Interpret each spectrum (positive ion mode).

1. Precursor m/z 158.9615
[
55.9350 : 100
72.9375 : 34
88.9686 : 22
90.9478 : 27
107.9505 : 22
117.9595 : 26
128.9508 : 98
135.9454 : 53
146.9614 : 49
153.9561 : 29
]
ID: Reads as inorganic or metal-containing ion. (p = 0.80). Retention 736 s.

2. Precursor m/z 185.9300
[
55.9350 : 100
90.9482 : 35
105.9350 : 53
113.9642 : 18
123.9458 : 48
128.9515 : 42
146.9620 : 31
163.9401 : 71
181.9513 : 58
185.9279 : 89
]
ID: Reads as inorganic or metal-containing ion. (p = 0.80). Retention 734 s.

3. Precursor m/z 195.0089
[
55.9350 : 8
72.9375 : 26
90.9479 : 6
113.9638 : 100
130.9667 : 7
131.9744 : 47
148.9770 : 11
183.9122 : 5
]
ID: Reads as inorganic or metal-containing ion. (p = 0.80). Retention 735 s.

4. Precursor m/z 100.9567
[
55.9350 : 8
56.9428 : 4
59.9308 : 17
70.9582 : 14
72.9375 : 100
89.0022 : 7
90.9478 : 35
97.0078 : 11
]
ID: Reads as inorganic or metal-containing ion. (p = 0.80). Retention 738 s.

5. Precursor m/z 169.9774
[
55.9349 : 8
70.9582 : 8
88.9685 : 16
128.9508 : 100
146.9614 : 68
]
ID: Reads as inorganic or metal-containing ion. (p = 0.80). Retention 733 s.

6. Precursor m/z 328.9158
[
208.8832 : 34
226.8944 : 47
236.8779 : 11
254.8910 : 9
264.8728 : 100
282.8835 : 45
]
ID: Reads as inorganic or metal-containing ion. (p = 0.80). Retention 737 s.

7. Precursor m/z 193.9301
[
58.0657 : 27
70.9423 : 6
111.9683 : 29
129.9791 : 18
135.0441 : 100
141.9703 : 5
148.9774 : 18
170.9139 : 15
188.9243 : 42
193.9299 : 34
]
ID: Reads as inorganic or metal-containing ion. This scan alone may not settle the call. (p = 0.78). Retention 736 s.

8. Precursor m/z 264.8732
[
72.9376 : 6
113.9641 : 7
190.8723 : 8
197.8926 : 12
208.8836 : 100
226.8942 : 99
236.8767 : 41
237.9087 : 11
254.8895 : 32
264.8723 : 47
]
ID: Reads as inorganic or metal-containing ion. (p = 0.80). Retention 732 s.

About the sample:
Sample origin: Mus musculus
MS platform: Q Exactive
Method: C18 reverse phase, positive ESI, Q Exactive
Sex: female
Material: uterine cervix
Extract: methanol-water (1:1)
Project: ABX 3D Mouse Plates 17-21
Repository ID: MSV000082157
